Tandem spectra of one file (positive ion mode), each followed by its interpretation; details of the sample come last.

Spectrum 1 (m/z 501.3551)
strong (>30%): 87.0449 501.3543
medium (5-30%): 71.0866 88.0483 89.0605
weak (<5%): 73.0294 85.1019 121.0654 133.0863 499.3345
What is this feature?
C29H50NaO5+; most likely C29H50O5 as [M+Na]+. No structure assigned. Class: Steroids and steroid derivatives. This ion alone may not settle the call. It comes off at 16.8 min.
Fragment ions: 71.0866: C5H11+; 73.0294: C3H5O2+; 85.1019: C6H13+; 87.0449: C4H7O2+; 121.0654: C8H9O+; 501.3543: precursor

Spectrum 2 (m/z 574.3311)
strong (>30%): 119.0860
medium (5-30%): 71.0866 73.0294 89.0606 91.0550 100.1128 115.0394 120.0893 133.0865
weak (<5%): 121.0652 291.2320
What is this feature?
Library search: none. No formula scored well. Small ions: 119.0860 C9H11+, 115.0394 C5H7O3+, 100.1128 C6H14N+, 91.0550 C7H7+, 89.0606 C4H9O2+, 73.0294 C3H5O2+, 71.0866 C5H11+. It comes off at 16.9 min.

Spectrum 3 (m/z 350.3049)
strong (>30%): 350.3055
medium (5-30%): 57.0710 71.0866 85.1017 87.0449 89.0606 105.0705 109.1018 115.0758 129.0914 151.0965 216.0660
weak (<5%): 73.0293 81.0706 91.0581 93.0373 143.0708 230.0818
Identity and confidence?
Tentative composition C22H40NO2+. This scan alone may not settle the call. It comes off at 16.8 min.
Fragment ions: 57.0710: C4H9+; 71.0866: C5H11+; 73.0293: C3H5O2+; 81.0706: C6H9+; 85.1017: C6H13+; 87.0449: C4H7O2+; 105.0705: C8H9+; 109.1018: C8H13+; 115.0758: C6H11O2+; 129.0914: C7H13O2+; 350.3055: precursor

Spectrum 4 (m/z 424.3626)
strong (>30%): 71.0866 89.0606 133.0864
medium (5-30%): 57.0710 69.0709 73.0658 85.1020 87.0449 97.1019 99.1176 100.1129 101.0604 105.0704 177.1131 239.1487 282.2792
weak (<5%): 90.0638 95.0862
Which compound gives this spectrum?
[M+NH4]+ of C22H46O6; a weak lead is Laureth-5, CCCCCCCCCCCCOCCOCCOCCOCCOCCO or something close to it. Class: Organooxygen compounds. It comes off at 16.8 min.
Candidates for C22H46O6 [M+NH4]+, with the chance of each: Laureth-5, CCCCCCCCCCCCOCCOCCOCCOCCOCCO: 67%; CCCCCC(C)CCCCCOCCOCCOCCOCCOCCO: 7%; CCCCCCCCC(C)CCOCCOCCOCCOCCOCCO: 6%; CCCCCCC(C)CCCCOCCOCCOCCOCCOCCO: 3%; something else: 17%
Fragment ions: 57.0710: C4H9+; 69.0709: C5H9+; 71.0866: C5H11+; 73.0658: C4H9O+; 85.1020: C6H13+; 87.0449: C4H7O2+; 95.0862: C7H11+; 97.1019: C7H13+; 99.1176: C7H15+; 101.0604: C5H9O2+; 105.0704: C8H9+; 239.1487: C10H23O6+

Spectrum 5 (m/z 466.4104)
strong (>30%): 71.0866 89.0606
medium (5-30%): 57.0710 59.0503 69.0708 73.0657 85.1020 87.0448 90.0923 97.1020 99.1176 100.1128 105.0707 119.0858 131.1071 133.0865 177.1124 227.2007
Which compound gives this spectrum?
[M+NH4]+ of C25H52O6; a weak lead is CCCCCCCCCCCCCCCOCCOCCOCCOCCOCCO or something close to it. Class: Organooxygen compounds. It comes off at 16.9 min.
Candidates for C25H52O6 [M+NH4]+, with the chance of each: CCCCCCCCCCCCCCCOCCOCCOCCOCCOCCO: 10%; CCCCCCCCCCCCOCCOCCOCCOCCOCCOC(C)C: 9%; CCCCCCCCCCCCOCC(C)OCC(C)OCC(C)OCCOCCO: 7%; something else: 74%
Fragment ions: 57.0710: C4H9+; 59.0503: C3H7O+; 69.0708: C5H9+; 71.0866: C5H11+; 73.0657: C4H9O+; 85.1020: C6H13+; 87.0448: C4H7O2+; 97.1020: C7H13+; 99.1176: C7H15+; 105.0707: C8H9+; 119.0858: C9H11+; 131.1071: C7H15O2+; 227.2007: C14H27O2+

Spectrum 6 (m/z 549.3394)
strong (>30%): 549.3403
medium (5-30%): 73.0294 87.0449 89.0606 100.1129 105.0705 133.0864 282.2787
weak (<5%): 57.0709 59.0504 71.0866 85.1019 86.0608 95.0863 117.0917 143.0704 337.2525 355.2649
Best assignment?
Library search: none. No formula scored well. Small ions: 105.0705 C8H9+, 100.1129 C6H14N+, 95.0863 C7H11+, 89.0606 C4H9O2+, 87.0449 C4H7O2+, 86.0608 C4H8NO+, 85.1019 C6H13+, 73.0294 C3H5O2+, 71.0866 C5H11+, 59.0504 C3H7O+, 57.0709 C4H9+. Often a marker: 89.0606 (polyethylene glycol unit); isomers are possible. It comes off at 16.9 min.

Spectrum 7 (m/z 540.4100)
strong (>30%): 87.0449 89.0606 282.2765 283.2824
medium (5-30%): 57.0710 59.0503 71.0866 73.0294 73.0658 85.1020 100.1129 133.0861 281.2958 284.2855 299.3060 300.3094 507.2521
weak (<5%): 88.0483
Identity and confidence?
C27H58NO9+; most likely C27H54O9 as [M+NH4]+. No structure assigned. It comes off at 16.9 min.
Fragment ions: 57.0710: C4H9+; 59.0503: C3H7O+; 71.0866: C5H11+; 73.0294: C3H5O2+; 73.0658: C4H9O+; 85.1020: C6H13+; 87.0449: C4H7O2+; 89.0606: C4H9O2+; 133.0861: C6H13O3+

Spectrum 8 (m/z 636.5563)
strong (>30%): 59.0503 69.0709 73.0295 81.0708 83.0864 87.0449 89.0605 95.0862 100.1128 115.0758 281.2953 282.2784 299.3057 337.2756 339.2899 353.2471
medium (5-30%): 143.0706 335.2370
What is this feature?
Tentative composition C39H74NO5+. It comes off at 16.9 min.
Fragment ions: 59.0503: C3H7O+; 69.0709: C5H9+; 73.0295: C3H5O2+; 81.0708: C6H9+; 83.0864: C6H11+; 87.0449: C4H7O2+; 95.0862: C7H11+; 115.0758: C6H11O2+; 282.2784: C18H36NO+; 335.2370: C24H31O+; 337.2756: C21H37O3+; 339.2899: C21H39O3+

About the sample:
Source: Fusarium fujikuroi
Instrument: Q Exactive
Treatment: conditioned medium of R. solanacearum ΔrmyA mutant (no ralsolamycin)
Medium: high-nitrogen ICI medium (60 mM NH4NO3)
Material: culture extract
Study: Fusarium
